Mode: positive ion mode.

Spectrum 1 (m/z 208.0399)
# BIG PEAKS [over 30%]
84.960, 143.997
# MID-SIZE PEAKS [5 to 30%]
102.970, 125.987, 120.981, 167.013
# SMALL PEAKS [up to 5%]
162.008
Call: Probably not a sample metabolite as such: calcium adduct ion, CaC7H10N3O2+. Confidence 0.80. tR 4.6 min.

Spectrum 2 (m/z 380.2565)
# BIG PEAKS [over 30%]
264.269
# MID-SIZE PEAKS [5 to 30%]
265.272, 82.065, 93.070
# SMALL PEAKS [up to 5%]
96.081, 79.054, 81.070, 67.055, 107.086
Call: Likely the lipid SPBP 18:1;O2 (C18H38NO5P, [M+H]+). Much of the strong signal is not assigned to this ion. tR 4.8 min.

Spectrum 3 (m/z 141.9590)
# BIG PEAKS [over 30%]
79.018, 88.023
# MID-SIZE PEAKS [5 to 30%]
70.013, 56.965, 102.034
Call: Formula: undetermined. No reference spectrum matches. tR 4.7 min.

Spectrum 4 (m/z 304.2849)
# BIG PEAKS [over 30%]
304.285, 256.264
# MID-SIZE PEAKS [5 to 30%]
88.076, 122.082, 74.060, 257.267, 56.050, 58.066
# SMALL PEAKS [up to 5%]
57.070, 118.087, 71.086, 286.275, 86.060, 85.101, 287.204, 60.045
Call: [M+H]+ of C17H37NO3; a weak lead is N,N-bis(2-hydroxyethyl)tridecan-1-amine oxide, CCCCCCCCCCCCC[N+]([O-])(CCO)CCO or something close to it. Class: Organonitrogen compounds. Confidence 0.55. tR 4.7 min.
Assigned peaks: 56.050 C3H6N+; 57.070 C4H9+; 58.066 C3H8N+; 71.086 C5H11+; 74.060 C3H8NO+; 85.101 C6H13+; 86.060 C4H8NO+; 88.076 C4H10NO+; 118.087 C5H12NO2+; 122.082 C4H12NO3+; 256.264 C16H34NO+ loss of CH4O2; 286.275 C17H36NO2+ loss of H2O; 304.285 C17H38NO3+ precursor
Candidates for C17H37NO3 [M+H]+, with the chance of each: 0.55 N,N-bis(2-hydroxyethyl)tridecan-1-amine oxide, CCCCCCCCCCCCC[N+]([O-])(CCO)CCO; 0.45 none of these

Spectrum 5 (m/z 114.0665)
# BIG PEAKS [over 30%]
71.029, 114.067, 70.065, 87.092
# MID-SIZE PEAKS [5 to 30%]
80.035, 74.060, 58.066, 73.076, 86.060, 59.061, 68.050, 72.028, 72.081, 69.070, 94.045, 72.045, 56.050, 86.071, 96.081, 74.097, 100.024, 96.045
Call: Tentative composition C4H8N3O+. The call may need more than this one scan. tR 4.6 min.

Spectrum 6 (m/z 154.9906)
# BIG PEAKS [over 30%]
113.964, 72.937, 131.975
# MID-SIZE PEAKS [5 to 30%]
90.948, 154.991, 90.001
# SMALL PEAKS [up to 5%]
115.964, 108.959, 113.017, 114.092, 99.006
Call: Reads as inorganic or metal-containing ion. Confidence 0.80. tR 4.6 min.

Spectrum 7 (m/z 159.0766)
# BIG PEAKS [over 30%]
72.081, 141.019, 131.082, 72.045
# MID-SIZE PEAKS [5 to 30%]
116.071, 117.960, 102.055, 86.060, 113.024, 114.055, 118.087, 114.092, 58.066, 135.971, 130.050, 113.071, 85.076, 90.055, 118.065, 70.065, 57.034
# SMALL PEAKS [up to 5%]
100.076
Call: Tentative composition C6H11N2O3+. Confidence 0.69. tR 4.7 min.
Assigned peaks: 57.034 C3H5O+; 58.066 C3H8N+; 70.065 C4H8N+ loss of C2H3NO3; 72.045 C3H6NO+ loss of C3H5NO2; 72.081 C4H10N+ loss of C2HNO3; 85.076 C4H9N2+ loss of C2H2O3; 86.060 C4H8NO+ loss of C2H3NO2; 90.055 C3H8NO2+ loss of C3H3NO; 100.076 C5H10NO+ loss of CHNO2; 102.055 C4H8NO2+ loss of C2H3NO; 113.024 C5H5O3+ loss of CH6N2; 113.071 C5H9N2O+ loss of CH2O2; 114.055 C5H8NO2+ loss of CH3NO; 116.071 C5H10NO2+ loss of HNCO; 130.050 C5H8NO3+ loss of CH3N; 131.082 C5H11N2O2+ loss of CO
Candidates for C6H10N2O3 [M+H]+, with the chance of each: 0.07 5-methyl-6-oxopiperazine-2-carboxylic acid, CC1NCC(C(=O)O)NC1=O; 0.06 CC(=N)C(=O)NC(C)C(=O)O (in silico); 0.03 CC1NC(C(=O)O)CNC1=O (in silico); 0.84 none of these

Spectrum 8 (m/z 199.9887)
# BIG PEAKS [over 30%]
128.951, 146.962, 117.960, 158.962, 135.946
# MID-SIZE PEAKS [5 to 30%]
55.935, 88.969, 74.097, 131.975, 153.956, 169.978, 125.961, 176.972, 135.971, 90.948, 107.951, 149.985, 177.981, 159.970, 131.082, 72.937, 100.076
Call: Reads as inorganic or metal-containing ion. Confidence 0.80. tR 4.8 min.

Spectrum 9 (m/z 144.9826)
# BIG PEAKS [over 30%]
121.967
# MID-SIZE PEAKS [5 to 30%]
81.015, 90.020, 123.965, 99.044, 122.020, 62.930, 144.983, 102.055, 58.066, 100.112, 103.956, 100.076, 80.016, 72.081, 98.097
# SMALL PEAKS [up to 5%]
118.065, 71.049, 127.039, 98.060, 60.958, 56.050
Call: Reads as inorganic or metal-containing ion. This scan alone may not settle the call. Confidence 0.78. tR 4.6 min.

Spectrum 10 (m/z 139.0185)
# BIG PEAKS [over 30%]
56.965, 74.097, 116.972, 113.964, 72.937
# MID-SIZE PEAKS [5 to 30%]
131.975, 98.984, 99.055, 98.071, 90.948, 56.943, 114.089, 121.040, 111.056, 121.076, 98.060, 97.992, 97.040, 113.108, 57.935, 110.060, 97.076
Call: Formula: undetermined. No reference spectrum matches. tR 4.7 min.

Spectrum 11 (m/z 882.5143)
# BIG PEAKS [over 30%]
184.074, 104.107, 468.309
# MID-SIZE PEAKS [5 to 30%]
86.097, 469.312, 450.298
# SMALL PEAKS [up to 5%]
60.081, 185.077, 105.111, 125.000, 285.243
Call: Small ions: 104.107 C5H14NO+, 86.097 C5H12N+. Formula: undetermined. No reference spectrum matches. tR 4.8 min.

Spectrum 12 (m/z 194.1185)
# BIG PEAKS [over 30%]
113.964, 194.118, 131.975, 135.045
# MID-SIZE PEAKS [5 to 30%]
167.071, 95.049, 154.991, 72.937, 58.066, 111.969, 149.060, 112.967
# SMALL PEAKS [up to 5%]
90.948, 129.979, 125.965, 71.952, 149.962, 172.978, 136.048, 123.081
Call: Ion C11H16NO2+, likely [M+H]+ of C11H15NO2; structure open. Much of the strong signal is not assigned to this ion. tR 4.8 min.

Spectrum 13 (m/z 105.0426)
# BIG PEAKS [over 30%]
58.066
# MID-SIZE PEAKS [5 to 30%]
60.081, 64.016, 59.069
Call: The ion is C4H6N2Na+. Another ion of the same compound would help confirm this. tR 4.6 min.

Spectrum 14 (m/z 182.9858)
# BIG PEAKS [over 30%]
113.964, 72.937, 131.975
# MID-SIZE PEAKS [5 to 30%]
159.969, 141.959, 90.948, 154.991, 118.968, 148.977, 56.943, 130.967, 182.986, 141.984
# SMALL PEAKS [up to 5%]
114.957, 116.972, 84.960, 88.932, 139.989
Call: Reads as inorganic or metal-containing ion. Confidence 0.80. tR 4.7 min.

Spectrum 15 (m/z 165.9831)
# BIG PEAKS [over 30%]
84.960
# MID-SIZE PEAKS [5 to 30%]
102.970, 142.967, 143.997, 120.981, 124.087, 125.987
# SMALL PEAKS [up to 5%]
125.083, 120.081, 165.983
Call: Reads as inorganic or metal-containing ion. Confidence 0.80. tR 4.8 min.

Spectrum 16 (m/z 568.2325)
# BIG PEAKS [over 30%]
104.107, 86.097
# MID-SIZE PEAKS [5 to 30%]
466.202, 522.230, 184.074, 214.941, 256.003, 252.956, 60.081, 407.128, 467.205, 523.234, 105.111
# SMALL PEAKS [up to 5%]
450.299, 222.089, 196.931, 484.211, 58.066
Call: Losses from the precursor: CH2O2 to 522.230. Small ions: 104.107 C5H14NO+, 86.097 C5H12N+, 60.081 C3H10N+. Formula: undetermined. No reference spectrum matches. tR 4.8 min.

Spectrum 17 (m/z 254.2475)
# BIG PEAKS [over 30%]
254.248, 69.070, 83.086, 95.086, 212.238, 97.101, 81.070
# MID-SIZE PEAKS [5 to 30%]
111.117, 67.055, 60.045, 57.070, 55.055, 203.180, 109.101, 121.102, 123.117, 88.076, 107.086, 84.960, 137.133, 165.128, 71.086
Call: Ion C16H32NO+, likely [M+H]+ of C16H31NO; structure open. Confidence 0.80. tR 4.7 min.
Assigned peaks: 55.055 C4H7+; 57.070 C4H9+; 60.045 C2H6NO+; 67.055 C5H7+; 69.070 C5H9+; 71.086 C5H11+; 81.070 C6H9+; 83.086 C6H11+; 88.076 C4H10NO+; 95.086 C7H11+; 97.101 C7H13+; 107.086 C8H11+; 109.101 C8H13+; 111.117 C8H15+; 121.102 C9H13+; 123.117 C9H15+; 137.133 C10H17+; 212.238 C14H30N+ loss of C2H2O; 254.248 C16H32NO+ precursor
Candidates for C16H31NO [M+H]+, with the chance of each: 0.10 N-[(E)-tetradec-2-enyl]acetamide, CCCCCCCCCCCC=CCNC(C)=O; 0.90 none of these

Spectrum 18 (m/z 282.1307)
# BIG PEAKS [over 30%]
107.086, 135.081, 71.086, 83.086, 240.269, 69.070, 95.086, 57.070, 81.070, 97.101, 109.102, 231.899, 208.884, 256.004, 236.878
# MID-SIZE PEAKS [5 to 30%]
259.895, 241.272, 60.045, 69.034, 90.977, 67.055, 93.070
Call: Small ions: 109.102 C8H13+, 107.086 C8H11+, 97.101 C7H13+, 95.086 C7H11+, 93.070 C7H9+, 83.086 C6H11+, 81.070 C6H9+, 71.086 C5H11+, 69.070 C5H9+, 69.034 C4H5O+, 67.055 C5H7+, 60.045 C2H6NO+, 57.070 C4H9+. Formula: undetermined. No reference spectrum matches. tR 4.8 min.

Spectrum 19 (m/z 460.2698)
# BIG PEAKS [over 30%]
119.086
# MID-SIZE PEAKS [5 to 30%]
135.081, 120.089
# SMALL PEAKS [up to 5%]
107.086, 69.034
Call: Small ions: 135.081 C9H11O+, 119.086 C9H11+. Formula: undetermined. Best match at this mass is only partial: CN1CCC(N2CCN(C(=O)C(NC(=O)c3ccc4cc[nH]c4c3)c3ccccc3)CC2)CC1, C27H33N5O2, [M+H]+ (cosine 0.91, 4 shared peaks). tR 4.8 min.

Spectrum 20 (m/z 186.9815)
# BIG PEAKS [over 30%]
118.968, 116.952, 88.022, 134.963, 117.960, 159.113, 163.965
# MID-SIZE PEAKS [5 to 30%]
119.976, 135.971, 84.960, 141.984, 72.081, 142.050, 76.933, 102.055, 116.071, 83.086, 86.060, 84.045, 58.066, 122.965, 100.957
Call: Reads as inorganic or metal-containing ion. This scan alone may not settle the call. Confidence 0.78. tR 4.8 min.

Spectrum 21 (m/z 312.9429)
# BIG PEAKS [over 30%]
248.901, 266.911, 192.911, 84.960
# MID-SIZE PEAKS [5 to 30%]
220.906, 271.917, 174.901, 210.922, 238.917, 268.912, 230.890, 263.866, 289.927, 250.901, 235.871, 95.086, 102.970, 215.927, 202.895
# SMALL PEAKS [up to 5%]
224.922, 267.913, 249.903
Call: Reads as inorganic or metal-containing ion. Confidence 0.80. tR 4.7 min.

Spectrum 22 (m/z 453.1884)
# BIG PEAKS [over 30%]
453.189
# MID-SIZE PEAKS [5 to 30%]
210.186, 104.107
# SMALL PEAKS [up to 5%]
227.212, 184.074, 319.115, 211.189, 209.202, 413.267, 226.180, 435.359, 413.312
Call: Tentative composition C24H30NaO7+. Another ion of the same compound would help confirm this. tR 4.7 min.

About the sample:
Species: Mus musculus
MS platform: Q Exactive
Study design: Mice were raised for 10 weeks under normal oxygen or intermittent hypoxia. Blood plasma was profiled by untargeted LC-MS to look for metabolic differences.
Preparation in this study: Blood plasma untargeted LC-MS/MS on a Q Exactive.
This injection: material: blood plasma; time: 10 weeks
Data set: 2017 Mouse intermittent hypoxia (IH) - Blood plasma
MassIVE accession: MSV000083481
